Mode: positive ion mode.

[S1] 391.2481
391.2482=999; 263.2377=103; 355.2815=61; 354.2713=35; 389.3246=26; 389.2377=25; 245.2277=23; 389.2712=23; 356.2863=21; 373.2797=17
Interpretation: Tentative composition C23H35O5+. A better scan would help confirm this. Eluted at 7.3 min.

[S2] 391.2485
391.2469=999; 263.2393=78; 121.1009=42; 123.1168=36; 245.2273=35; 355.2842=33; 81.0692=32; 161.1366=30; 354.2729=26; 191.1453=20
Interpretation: Tentative composition C23H35O5+. A better scan would help confirm this. Eluted at 7.2 min.

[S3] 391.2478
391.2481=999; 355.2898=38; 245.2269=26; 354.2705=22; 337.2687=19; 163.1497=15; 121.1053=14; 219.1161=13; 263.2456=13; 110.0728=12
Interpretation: Low-mass fragments fit 163.1497 C12H19+. Eluted at 7.2 min.

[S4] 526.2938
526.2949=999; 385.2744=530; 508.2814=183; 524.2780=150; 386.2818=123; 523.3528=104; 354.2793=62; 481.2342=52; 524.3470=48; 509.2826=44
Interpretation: Ion formula C27H45NO7P+; adduct and structure open. Eluted at 7.3 min.

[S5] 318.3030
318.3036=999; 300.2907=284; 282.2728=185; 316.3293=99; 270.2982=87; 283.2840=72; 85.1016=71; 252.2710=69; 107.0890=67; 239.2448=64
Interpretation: Tentative composition C18H40NO3+. Eluted at 7.2 min.

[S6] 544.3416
184.0755=999; 544.3418=691 C28H51NO7P+ (precursor); 185.0791=67; 125.0005=42 C2H6O4P+; 361.2779=30; 542.3245=28
Interpretation: A weak lead: LPC 20:4, C28H50NO7P, [M+H]+. Estimated probability 0.53. Eluted at 7.2 min.

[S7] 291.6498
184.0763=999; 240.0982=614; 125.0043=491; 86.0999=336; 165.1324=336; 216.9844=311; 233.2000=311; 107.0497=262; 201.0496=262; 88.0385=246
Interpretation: Low-mass fragments fit 88.0385 C3H6NO2+. Eluted at 7.2 min.

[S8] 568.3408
568.3406=999 C30H51NO7P+ (precursor); 184.0751=961; 104.1071=375 C5H14NO+; 566.3211=324; 507.2481=238; 125.0012=86 C2H6O4P+; 185.0792=69; 508.2515=62; 86.0965=44 C5H12N+; 385.2760=39
Interpretation: Probably LPC 22:6, C30H50NO7P, as [M+H]+. Estimated probability 0.86. Eluted at 7.3 min.

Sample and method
Organism or sample type: Mus musculus
MS platform: maXis
Preparation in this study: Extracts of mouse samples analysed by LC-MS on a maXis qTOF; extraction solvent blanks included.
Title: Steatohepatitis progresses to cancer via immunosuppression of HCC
Tags: HCC, NAFLD, NASH
